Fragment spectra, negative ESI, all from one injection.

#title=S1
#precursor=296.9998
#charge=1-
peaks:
116.9952 [18] [C5F3-]  121.0283 [100]  144.9900 [22]  153.0154 [16]  164.9961 [27]  169.0079 [19]  192.9915 [38]  209.9625 [16]
212.9973 [38]  219.9799 [24]  228.9913 [17] [C7H2F5O3-]  233.0053 [15]  256.9848 [18]  296.9990 [48] [C8H4F7O4- precursor]
END
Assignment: Tentative composition C8H4F7O4-. This ion alone may not settle the call. Elutes at 5.6 min. CE 40.

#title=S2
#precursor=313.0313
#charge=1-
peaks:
116.9946 [87] [C5F3-]  125.0196 [57] [C7H3F2-]  130.0863 [100]  140.9948 [73]  164.9966 [66]  169.0096 [76]  176.9967 [44]  180.9912 [49]
185.0027 [47]  188.9965 [82]  189.0162 [90] [C5H5F4O3-]  209.0026 [81]  209.0225 [47]  249.0374 [52]
END
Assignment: Tentative composition C9H8F7O4-. This ion alone may not settle the call. The spectrum may be mixed. Elutes at 5.6 min. CE 40.

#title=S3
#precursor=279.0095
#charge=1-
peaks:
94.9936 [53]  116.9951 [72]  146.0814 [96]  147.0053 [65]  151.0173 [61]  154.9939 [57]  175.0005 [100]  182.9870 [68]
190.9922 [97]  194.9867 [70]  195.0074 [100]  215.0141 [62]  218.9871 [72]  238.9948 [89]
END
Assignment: Precursor loses C2H4O2 to 218.9871. The spectrum may be mixed. Elutes at 5.6 min. CE 40.

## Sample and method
Species: Edwardsiella tarda
MS platform: Agilent 6470A
Strain: ATCC 15947
Medium: M9 minimal medium
Material: Bacterial cells
Time: 5 h
Treatment: control (no arginine)
This injection: sample source: Wild-type
Study: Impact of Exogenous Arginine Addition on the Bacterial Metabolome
